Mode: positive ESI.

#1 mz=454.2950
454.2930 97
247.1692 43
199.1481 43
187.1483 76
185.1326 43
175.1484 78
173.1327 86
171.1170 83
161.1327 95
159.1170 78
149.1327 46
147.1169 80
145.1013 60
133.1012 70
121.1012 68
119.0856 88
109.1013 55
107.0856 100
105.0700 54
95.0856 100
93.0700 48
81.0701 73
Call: Ion formula probably C28H40NO4+. Confidence 0.89. tR 4.1 min.

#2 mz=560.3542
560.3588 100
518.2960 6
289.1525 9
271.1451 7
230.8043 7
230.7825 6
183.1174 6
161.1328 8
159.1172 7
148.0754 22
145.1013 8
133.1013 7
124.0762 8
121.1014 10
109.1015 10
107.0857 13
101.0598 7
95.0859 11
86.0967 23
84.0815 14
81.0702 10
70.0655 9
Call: Small ions: 121.1014 C9H13+, 109.1015 C8H13+, 107.0857 C8H11+, 95.0859 C7H11+, 86.0967 C5H12N+, 84.0815 C5H10N+, 81.0702 C6H9+, 70.0655 C4H8N+. Often a marker: 86.0967 (leucine or isoleucine immonium), 84.0815 (lysine or pipecolate immonium), 70.0655 (proline immonium); isomers are possible. tR 4.2 min.

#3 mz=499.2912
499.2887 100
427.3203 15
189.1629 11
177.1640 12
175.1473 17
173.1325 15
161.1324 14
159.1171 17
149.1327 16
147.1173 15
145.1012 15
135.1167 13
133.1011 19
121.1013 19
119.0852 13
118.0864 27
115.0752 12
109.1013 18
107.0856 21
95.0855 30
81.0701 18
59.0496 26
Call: Small ions: 133.1011 C10H13+, 121.1013 C9H13+, 118.0864 C5H12NO2+, 109.1013 C8H13+, 107.0856 C8H11+, 95.0855 C7H11+, 81.0701 C6H9+, 59.0496 C3H7O+. Candidate ion formulas, none certain: C27H39N4O5+ 0.13. tR 4.2 min.

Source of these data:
Organism or sample type: Mus musculus
Acquired on: Q Exactive
Preparation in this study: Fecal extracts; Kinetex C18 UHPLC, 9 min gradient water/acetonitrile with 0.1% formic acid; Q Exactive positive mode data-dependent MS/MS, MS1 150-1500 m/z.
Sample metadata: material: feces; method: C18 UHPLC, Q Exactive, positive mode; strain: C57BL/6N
Study: Mouse Sleep Disruption Study and Intervation
